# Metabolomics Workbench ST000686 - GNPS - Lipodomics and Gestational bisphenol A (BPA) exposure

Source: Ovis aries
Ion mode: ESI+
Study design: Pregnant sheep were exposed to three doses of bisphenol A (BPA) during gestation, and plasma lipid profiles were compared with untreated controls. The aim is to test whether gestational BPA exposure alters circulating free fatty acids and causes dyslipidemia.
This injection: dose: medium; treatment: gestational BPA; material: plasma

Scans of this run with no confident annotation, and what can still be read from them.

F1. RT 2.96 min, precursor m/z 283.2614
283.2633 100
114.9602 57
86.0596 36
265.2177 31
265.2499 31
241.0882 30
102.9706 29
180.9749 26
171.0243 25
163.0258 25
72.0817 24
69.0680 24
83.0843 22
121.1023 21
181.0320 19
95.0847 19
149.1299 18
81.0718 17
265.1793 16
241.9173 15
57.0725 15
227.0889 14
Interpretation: Composition C18H35O2+; not identified further. A better scan would help confirm this.

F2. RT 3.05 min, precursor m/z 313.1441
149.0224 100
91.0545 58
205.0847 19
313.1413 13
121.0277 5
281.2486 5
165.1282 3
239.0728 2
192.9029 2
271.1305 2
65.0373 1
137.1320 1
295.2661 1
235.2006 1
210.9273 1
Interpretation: [M+H]+ of C19H20O4; probably Benzyl butyl phthalate, CCCCOC(=O)c1ccccc1C(=O)OCc1ccccc1 or a near isomer.
Structure candidates for C19H20O4 [M+H]+, most likely first: Benzyl butyl phthalate, CCCCOC(=O)c1ccccc1C(=O)OCc1ccccc1, p=0.90; not listed, p=0.10
Peaks: 91.0545 = C7H7+; 121.0277 = C7H5O2+; 149.0224 = C8H5O3+; 205.0847 = C12H13O3+; 313.1413 = precursor

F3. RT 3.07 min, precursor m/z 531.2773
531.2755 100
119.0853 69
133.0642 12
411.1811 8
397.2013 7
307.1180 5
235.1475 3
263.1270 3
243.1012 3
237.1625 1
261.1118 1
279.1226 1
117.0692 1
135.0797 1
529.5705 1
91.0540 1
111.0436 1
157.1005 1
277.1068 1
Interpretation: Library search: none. Formula candidates: C33H39O6+ 0.09. By mass alone: 119.0853 C9H11+.

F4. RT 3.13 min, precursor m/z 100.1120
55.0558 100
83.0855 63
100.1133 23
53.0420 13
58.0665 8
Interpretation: Composition C6H14N+; not identified further. Much of the strong signal is not assigned to this ion.

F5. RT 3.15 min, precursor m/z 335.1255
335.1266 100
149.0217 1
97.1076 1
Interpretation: Tentatively Benzyl butyl phthalate, CCCCOC(=O)c1ccccc1C(=O)OCc1ccccc1 or a related isomer (C19H20O4, [M+Na]+). A better scan would help confirm this.
Structure candidates for C19H20O4 [M+Na]+, most likely first: Benzyl butyl phthalate, CCCCOC(=O)c1ccccc1C(=O)OCc1ccccc1, p=0.58; not listed, p=0.42
Peaks: 149.0217 = C6H6NaO3+; 335.1266 = precursor

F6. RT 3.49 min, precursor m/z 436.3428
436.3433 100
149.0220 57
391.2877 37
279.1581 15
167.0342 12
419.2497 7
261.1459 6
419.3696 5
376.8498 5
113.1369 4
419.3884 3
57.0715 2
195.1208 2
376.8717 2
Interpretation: Tentative composition C26H46NO4+. This spectrum alone may not be enough to confirm it.
Peaks: 149.0220 = C8H5O3+; 167.0342 = C8H7O4+; 279.1581 = C16H23O4+; 436.3433 = precursor

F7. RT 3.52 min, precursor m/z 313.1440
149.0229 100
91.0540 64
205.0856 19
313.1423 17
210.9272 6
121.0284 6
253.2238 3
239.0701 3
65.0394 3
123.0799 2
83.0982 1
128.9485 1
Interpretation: [M+H]+ of C19H20O4; probably Benzyl butyl phthalate, CCCCOC(=O)c1ccccc1C(=O)OCc1ccccc1 or a near isomer.
Structure candidates for C19H20O4 [M+H]+, most likely first: Benzyl butyl phthalate, CCCCOC(=O)c1ccccc1C(=O)OCc1ccccc1, p=0.90; not listed, p=0.10
Peaks: 91.0540 = C7H7+; 121.0284 = C7H5O2+; 149.0229 = C8H5O3+; 205.0856 = C12H13O3+; 313.1423 = precursor

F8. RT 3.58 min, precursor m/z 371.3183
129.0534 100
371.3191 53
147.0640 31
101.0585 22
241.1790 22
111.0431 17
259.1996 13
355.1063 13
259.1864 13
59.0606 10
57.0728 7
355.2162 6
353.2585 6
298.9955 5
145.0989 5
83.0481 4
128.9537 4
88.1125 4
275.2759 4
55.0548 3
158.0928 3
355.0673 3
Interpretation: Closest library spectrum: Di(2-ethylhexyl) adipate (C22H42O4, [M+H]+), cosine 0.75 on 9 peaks; too weak to name it. Formula candidates: C22H43O4+ 0.58. The first would be C22H42O4 as [M+H]+. Assuming C22H43O4+: fragment formulas: 241.1790 C14H25O3+, 147.0640 C6H11O4+, 129.0534 C6H9O3+, 111.0431 C6H7O2+, 101.0585 C5H9O2+, 83.0481 C5H7O+.

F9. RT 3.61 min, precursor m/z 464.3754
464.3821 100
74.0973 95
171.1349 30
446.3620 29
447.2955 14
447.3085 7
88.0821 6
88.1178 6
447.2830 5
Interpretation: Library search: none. No confident formula. Neutral losses: H2O to 446.3620. By mass alone: 74.0973 C4H12N+.

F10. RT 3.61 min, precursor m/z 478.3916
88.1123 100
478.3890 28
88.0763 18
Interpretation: Tentative composition C29H52NO4+.
Peaks: 88.0763 = C4H10NO+; 88.1123 = C5H14N+; 478.3890 = precursor

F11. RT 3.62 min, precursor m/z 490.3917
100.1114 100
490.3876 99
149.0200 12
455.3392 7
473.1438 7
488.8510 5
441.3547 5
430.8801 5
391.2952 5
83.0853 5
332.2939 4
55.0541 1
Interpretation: C30H52NO4+; most likely C30H51NO4 as [M+H]+. No structure assigned.
Peaks: 83.0853 = C6H11+; 100.1114 = C6H14N+; 332.2939 = C22H38NO+; 490.3876 = precursor

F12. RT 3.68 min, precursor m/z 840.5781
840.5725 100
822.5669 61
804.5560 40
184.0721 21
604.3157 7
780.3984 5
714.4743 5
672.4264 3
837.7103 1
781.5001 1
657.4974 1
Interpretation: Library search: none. No confident formula. Neutral losses: H2O to 822.5669, 2 H2O to 804.5560.

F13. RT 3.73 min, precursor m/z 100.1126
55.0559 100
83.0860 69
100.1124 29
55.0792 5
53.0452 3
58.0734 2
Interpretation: Composition C6H14N+; not identified further. Much of the strong signal is not assigned to this ion.

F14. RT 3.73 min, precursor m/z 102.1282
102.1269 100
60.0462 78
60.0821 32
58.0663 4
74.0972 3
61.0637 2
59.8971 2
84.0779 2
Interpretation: C6H16N+; most likely C6H15N as [M+H]+. No structure assigned.

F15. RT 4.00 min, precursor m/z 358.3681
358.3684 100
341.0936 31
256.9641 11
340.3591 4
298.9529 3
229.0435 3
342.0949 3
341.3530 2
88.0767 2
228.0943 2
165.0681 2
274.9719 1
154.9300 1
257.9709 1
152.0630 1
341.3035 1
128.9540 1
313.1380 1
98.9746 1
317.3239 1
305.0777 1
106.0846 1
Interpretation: Tentative composition C22H48NO2+.

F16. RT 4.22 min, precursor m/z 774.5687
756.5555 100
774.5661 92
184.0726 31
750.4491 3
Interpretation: A weak lead: PC 34:2;O, C42H80NO9P, [M+H]+. A better scan would help confirm this.
Peaks: 184.0726 = C5H15NO4P+; 756.5555 = C42H79NO8P+ (loss of H2O); 774.5661 = precursor

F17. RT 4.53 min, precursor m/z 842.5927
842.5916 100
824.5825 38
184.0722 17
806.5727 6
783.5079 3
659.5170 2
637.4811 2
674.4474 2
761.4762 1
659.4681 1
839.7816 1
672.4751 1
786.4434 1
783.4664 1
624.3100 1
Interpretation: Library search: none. No confident formula. Neutral losses: H2O to 824.5825, 2 H2O to 806.5727.

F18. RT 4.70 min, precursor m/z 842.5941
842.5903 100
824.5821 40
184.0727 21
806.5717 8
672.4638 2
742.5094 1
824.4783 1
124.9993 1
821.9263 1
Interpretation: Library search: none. No confident formula. Neutral losses: H2O to 824.5821, 2 H2O to 806.5717.

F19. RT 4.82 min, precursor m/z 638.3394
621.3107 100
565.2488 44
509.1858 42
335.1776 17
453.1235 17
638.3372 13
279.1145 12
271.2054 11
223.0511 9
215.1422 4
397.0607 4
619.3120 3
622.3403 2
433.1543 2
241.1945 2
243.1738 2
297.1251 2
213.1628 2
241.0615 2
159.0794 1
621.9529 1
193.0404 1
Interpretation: Tentative composition C33H54NO7P2+.
Structure candidates for C33H50O7P2 [M+NH4]+, most likely first: CC(C)(C)c1ccc(OP2OCC3(CO2)COP(=O)(Oc2ccc(C(C)(C)C)cc2C(C)(C)C)OC3)c(C(C)(C)C)c1, p=0.39; not listed, p=0.61
Peaks: 215.1422 = C15H19O+; 271.2054 = C19H27O+; 453.1235 = C21H27O7P2+; 509.1858 = C25H35O7P2+; 565.2488 = C29H43O7P2+ (loss of C4H11N); 621.3107 = C33H51O7P2+ (loss of NH3); 638.3372 = precursor

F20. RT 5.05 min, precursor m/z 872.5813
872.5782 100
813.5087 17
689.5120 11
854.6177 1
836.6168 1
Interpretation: Likely the lipid PC 40:6;O (C48H84NO9P, [M+Na]+).
Peaks: 813.5087 = C45H75NaO9P+ (loss of C3H9N); 872.5782 = precursor

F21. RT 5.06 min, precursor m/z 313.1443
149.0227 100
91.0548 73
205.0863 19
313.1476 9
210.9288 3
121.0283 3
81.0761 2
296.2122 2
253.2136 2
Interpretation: [M+H]+ of C19H20O4; probably Benzyl butyl phthalate, CCCCOC(=O)c1ccccc1C(=O)OCc1ccccc1 or a near isomer. Class: Benzene and substituted derivatives.
Structure candidates for C19H20O4 [M+H]+, most likely first: Benzyl butyl phthalate, CCCCOC(=O)c1ccccc1C(=O)OCc1ccccc1, p=0.90; not listed, p=0.10
Peaks: 91.0548 = C7H7+; 149.0227 = C8H5O3+; 205.0863 = C12H13O3+

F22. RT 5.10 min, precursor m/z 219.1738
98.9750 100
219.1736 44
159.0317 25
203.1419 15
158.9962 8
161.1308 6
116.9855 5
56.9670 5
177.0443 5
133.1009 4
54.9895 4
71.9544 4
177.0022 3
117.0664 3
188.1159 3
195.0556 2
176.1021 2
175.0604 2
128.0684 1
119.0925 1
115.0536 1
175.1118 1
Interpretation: Tentative composition C15H23O+. A better scan would help confirm this. Much of the strong signal is not assigned to this ion.
